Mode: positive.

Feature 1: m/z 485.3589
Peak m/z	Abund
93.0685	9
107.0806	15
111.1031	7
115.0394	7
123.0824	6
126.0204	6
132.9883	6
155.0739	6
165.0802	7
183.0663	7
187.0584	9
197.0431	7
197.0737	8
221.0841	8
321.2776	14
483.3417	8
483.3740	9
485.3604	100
Ion formula probably C29H50NaO4+. Another ion of the same compound would help confirm this. RT 331 s.

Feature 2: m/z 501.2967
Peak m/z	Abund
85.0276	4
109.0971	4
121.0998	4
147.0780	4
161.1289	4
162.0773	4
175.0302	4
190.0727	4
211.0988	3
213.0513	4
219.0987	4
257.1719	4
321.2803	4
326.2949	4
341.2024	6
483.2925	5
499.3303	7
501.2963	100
Ion formula probably C24H47NaO7P+. Another ion of the same compound would help confirm this. RT 332 s.

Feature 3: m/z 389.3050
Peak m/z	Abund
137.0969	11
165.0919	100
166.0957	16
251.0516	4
Likely formula C25H40O3 ([M+H]+, ion C25H41O3+). Class: Benzopyrans. A better scan would help confirm this. RT 344 s.
Peak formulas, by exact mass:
  m/z 165.0919 C10H13O2+
  m/z 137.0969 C9H13O+
Ranked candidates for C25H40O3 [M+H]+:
  0.36 CC(=O)C(C)CCCC(C)CCCC1(C)CCc2c(C)c(O)c(C)c(C)c2O1
  0.04 CCCCCCCCCCC1(C)CCc2c(C)c(OC(C)=O)c(C)c(C)c2O1
  0.60 something else

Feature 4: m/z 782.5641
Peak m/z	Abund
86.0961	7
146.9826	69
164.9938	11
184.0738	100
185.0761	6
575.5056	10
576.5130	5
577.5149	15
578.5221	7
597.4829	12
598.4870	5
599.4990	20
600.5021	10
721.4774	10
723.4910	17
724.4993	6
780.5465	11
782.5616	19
Ion formula probably C42H82NNaO8P+. RT 356 s.
Peak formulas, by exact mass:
  m/z 782.5616 C42H82NNaO8P+ precursor
  m/z 723.4910 C39H73NaO8P+ (loss of C3H9N)
  m/z 146.9826 C2H5NaO4P+
  m/z 86.0961 C5H12N+

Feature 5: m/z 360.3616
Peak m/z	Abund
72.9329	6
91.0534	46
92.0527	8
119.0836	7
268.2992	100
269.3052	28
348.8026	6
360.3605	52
Tentatively Cetalkonium, CCCCCCCCCCCCCCCC[N+](C)(C)Cc1ccccc1 or a related isomer (C25H46N, [M]+). RT 360 s.
Peak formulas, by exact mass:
  m/z 360.3605 C25H46N+ precursor
  m/z 268.2992 C18H38N+ (loss of C7H8)
  m/z 91.0534 C7H7+
Ranked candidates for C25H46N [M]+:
  0.63 Cetalkonium, CCCCCCCCCCCCCCCC[N+](C)(C)Cc1ccccc1
  0.37 something else

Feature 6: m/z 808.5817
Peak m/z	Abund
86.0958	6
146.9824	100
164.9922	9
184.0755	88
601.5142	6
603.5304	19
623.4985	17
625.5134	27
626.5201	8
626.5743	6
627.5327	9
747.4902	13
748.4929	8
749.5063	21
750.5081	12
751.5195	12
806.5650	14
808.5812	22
Tentatively the lipid PC 36:2 (C44H84NO8P, [M+Na]+). A better scan would help confirm this. RT 365 s.
Peak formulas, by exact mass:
  m/z 808.5812 C44H84NNaO8P+ precursor
  m/z 750.5081 C40H74NNaO8P+ (loss of C4H10)
  m/z 749.5063 C41H75NaO8P+ (loss of C3H9N)
  m/z 184.0755 C12H10NO+
  m/z 164.9922 C2H7NaO5P+
  m/z 146.9824 C2H5NaO4P+
  m/z 86.0958 C5H12N+

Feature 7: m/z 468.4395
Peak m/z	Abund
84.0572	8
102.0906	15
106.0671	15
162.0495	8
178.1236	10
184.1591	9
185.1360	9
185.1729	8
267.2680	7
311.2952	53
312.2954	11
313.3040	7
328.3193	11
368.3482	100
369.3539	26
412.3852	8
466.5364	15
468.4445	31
The ion is C29H58NO3+. A better scan would help confirm this. RT 371 s.

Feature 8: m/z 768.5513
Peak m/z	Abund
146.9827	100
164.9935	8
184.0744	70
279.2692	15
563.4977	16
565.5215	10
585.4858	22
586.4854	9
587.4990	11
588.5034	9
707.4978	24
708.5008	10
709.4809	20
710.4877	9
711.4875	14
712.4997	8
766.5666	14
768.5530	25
Ion formula probably C43H79NO8P+. Class: Glycerophospholipids. RT 373 s.
Peak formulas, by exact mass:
  m/z 768.5530 C43H79NO8P+ precursor
  m/z 709.4809 C40H70O8P+ (loss of C3H9N)
  m/z 707.4978 C41H72O7P+ (loss of C2H7NO)
  m/z 586.4854 C37H64NO4+
  m/z 585.4858 C38H65O4+
  m/z 565.5215 C36H69O4+
  m/z 279.2692 C19H35O+
  m/z 184.0744 C5H15NO4P+

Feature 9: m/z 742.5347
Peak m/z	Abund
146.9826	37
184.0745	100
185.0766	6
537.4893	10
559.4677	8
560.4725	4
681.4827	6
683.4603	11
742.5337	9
Ion formula probably C39H78NNaO8P+. RT 373 s.
Peak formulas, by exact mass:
  m/z 742.5337 C39H78NNaO8P+ precursor
  m/z 683.4603 C36H69NaO8P+ (loss of C3H9N)
  m/z 681.4827 C37H71NaO7P+ (loss of C2H7NO)
  m/z 146.9826 C2H5NaO4P+

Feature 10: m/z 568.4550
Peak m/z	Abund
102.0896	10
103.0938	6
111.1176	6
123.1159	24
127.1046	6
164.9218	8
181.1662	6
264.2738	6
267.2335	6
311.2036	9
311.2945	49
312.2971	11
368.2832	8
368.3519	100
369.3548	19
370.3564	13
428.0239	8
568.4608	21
Ion formula probably C33H62NO6+. A better scan would help confirm this. RT 377 s.
Peak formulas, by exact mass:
  m/z 568.4608 C33H62NO6+ precursor
  m/z 368.3519 C23H46NO2+
  m/z 368.2832 C21H38NO4+
  m/z 311.2945 C20H39O2+
  m/z 311.2036 C21H27O2+
  m/z 267.2335 C17H31O2+
  m/z 123.1159 C9H15+
  m/z 111.1176 C8H15+

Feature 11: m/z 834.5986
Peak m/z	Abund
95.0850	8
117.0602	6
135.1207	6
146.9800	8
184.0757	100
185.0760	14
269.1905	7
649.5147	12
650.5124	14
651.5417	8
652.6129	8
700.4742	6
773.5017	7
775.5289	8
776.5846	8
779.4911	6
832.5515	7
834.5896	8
Likely formula C48H84NO8P ([M+H]+, ion C48H85NO8P+). RT 385 s.
Peak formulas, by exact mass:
  m/z 775.5289 C45H76O8P+ (loss of C3H9N)
  m/z 649.5147 C36H74O7P+
  m/z 269.1905 C19H25O+
  m/z 184.0757 C12H10NO+
  m/z 95.0850 C7H11+

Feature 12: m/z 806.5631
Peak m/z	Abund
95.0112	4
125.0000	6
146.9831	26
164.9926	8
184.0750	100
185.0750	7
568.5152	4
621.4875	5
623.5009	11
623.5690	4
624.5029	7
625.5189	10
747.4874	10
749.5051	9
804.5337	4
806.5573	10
Likely formula C46H80NO8P ([M+H]+, ion C46H81NO8P+). RT 387 s.
Peak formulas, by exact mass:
  m/z 624.5029 C40H66NO4+
  m/z 125.0000 C2H6O4P+

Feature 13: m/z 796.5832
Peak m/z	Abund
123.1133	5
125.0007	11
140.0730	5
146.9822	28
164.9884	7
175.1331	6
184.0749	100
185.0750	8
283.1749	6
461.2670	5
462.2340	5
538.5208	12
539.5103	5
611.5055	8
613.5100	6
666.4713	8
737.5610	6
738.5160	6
Likely formula C45H82NO8P ([M+H]+, ion C45H83NO8P+). RT 387 s.
Peak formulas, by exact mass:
  m/z 538.5208 C34H68NO3+
  m/z 461.2670 C23H42O7P+
  m/z 175.1331 C9H19O3+
  m/z 125.0007 C2H6O4P+

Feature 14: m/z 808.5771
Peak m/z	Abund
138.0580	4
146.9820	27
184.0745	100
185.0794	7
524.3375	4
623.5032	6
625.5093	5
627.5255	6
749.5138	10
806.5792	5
The ion is C44H84NNaO8P+. A better scan would help confirm this. RT 397 s.
Peak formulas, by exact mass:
  m/z 749.5138 C41H75NaO8P+ (loss of C3H9N)
  m/z 146.9820 C2H5NaO4P+

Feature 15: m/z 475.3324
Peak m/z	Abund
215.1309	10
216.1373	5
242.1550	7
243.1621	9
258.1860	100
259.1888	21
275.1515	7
Ion formula probably C31H43N2O2+. A better scan would help confirm this. RT 402 s.
Peak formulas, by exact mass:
  m/z 258.1860 C17H24NO+
  m/z 242.1550 C16H20NO+
  m/z 216.1373 C14H18NO+

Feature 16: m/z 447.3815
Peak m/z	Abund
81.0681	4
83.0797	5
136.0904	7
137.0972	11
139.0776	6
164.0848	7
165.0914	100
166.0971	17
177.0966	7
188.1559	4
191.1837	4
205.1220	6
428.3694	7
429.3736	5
Likely formula C29H50O3 ([M+H]+, ion C29H51O3+). A better scan would help confirm this. RT 404 s.
Peak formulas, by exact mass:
  m/z 429.3736 C29H49O2+ (loss of H2O)
  m/z 205.1220 C13H17O2+
  m/z 165.0914 C10H13O2+
  m/z 137.0972 C9H13O+
Ranked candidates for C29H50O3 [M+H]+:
  0.21 Cc1c(C)c2c(c(C)c1O)CCC(C)(CCCC(C)CC(O)CC(C)CCCC(C)C)O2
  0.08 13-hydroxy-alpha-tocopherol, Cc1c(C)c2c(c(C)c1O)CCC(C)(CCCC(C)CCCC(C)CCCC(C)CO)O2
  0.05 Cc1c(C)c2c(c(C)c1O)CCC(C)(CCCC(C)CCCC(C)CCC(O)C(C)C)O2
  0.05 Cc1c(C)c2c(c(C)c1O)CCC(C)(CCCC(C)CCCC(C)CCCC(C)(C)O)O2
  0.61 something else

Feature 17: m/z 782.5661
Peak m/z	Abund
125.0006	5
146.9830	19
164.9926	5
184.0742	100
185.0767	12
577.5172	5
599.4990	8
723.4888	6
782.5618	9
Ion formula probably C44H81NO8P+. RT 405 s.
Peak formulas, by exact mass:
  m/z 782.5618 C44H81NO8P+ precursor
  m/z 577.5172 C37H69O4+
  m/z 184.0742 C5H15NO4P+
  m/z 125.0006 C2H6O4P+

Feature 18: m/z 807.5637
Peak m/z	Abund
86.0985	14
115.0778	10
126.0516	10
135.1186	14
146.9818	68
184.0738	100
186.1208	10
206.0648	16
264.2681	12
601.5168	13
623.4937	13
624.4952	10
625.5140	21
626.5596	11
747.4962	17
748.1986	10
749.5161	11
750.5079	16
Ion formula probably C45H80N2O8P+. RT 411 s.
Peak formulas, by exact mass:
  m/z 750.5079 C42H73NO8P+ (loss of C3H7N)
  m/z 749.5161 C43H74O8P+ (loss of C2H6N2)
  m/z 747.4962 C43H72O8P+ (loss of C2H8N2)
  m/z 264.2681 C18H34N+
  m/z 184.0738 C5H15NO4P+

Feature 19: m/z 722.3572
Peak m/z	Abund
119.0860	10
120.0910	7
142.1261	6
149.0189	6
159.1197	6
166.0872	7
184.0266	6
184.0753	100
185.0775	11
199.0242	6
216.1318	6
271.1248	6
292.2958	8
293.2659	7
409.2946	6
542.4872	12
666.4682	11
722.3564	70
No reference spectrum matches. Formula: undetermined. Fragments with one fitting formula: 119.0860 C9H11+. RT 412 s.

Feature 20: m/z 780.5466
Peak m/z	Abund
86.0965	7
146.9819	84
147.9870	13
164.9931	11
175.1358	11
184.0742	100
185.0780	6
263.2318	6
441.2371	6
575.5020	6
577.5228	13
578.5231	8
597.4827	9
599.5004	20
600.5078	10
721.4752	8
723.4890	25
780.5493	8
Probably PC 36:5, C44H78NO8P, as [M+H]+. A better scan would help confirm this. RT 416 s.
Peak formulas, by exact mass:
  m/z 780.5493 C44H79NO8P+ precursor
  m/z 600.5078 C35H71NO4P+
  m/z 575.5020 C37H67O4+
  m/z 184.0742 C5H15NO4P+
  m/z 86.0965 C5H12N+

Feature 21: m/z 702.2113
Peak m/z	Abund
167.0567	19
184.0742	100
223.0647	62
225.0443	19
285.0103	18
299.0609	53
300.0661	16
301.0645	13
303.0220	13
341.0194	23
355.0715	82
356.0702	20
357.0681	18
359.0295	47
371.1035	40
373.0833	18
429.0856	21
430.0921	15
Reads as siloxane background ion. RT 426 s.

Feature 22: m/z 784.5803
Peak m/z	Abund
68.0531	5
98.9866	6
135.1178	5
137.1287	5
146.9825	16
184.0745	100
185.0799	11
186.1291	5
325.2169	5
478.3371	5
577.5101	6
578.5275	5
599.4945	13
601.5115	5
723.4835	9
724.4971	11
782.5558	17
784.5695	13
Probably PC 36:3, C44H82NO8P, as [M+H]+. RT 443 s.
Peak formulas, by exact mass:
  m/z 578.5275 C33H73NO4P+
  m/z 186.1291 C13H16N+
  m/z 184.0745 C5H15NO4P+
  m/z 135.1178 C10H15+

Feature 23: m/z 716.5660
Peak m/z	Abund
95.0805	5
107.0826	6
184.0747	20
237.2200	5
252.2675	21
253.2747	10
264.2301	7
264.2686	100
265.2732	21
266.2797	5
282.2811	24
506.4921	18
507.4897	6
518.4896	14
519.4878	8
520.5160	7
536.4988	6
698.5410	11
Tentatively the lipid HexCer 34:1;O3 (C40H77NO9, [M+H]+). RT 444 s.
Peak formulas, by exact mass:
  m/z 507.4897 C37H63+
  m/z 506.4921 C33H64NO2+
  m/z 282.2811 C18H36NO+
  m/z 264.2686 C18H34N+
  m/z 252.2675 C17H34N+
  m/z 237.2200 C16H29O+
  m/z 184.0747 C12H10NO+

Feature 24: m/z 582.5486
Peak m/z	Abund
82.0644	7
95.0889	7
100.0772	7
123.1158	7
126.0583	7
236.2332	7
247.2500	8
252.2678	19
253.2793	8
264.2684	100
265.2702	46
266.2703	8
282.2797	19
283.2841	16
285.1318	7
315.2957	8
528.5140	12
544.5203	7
Likely formula C36H71NO4 ([M+H]+, ion C36H72NO4+). Class: Sphingolipids. A better scan would help confirm this. RT 445 s.
Peak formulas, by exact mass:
  m/z 528.5140 C36H66NO+ (loss of 3 H2O)
  m/z 282.2797 C18H36NO+
  m/z 264.2684 C18H34N+
  m/z 252.2678 C17H34N+
  m/z 123.1158 C9H15+
  m/z 82.0644 C5H8N+

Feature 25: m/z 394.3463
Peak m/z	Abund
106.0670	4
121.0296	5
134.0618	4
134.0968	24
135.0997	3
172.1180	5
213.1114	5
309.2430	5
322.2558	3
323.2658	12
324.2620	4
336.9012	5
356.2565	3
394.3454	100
Tentatively DODPA, CC(C)(C)CC(C)(C)c1ccc(Nc2ccc(C(C)(C)CC(C)(C)C)cc2)cc1 (C28H43N, [M+H]+). RT 447 s.

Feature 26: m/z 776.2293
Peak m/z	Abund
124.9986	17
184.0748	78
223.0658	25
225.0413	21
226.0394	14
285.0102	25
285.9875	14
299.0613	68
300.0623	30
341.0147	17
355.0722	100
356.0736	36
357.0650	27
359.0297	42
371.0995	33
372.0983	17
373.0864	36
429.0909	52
Reads as siloxane background ion. RT 451 s.

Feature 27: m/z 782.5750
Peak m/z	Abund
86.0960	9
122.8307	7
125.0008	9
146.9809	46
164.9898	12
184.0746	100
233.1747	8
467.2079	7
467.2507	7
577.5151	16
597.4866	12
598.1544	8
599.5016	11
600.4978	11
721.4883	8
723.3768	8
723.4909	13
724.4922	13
Ion formula probably C44H81NO8P+. A better scan would help confirm this. RT 473 s.
Peak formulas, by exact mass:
  m/z 724.4922 C40H71NO8P+ (loss of C4H10)
  m/z 600.4978 C38H66NO4+
  m/z 599.5016 C39H67O4+
  m/z 233.1747 C12H25O4+
  m/z 125.0008 C2H6O4P+
  m/z 86.0960 C5H12N+

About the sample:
Sample origin: Mus musculus
MS platform: impact
Sample: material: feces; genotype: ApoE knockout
Title: ApoE-Knockout Mice Hypoxia Antibiotics
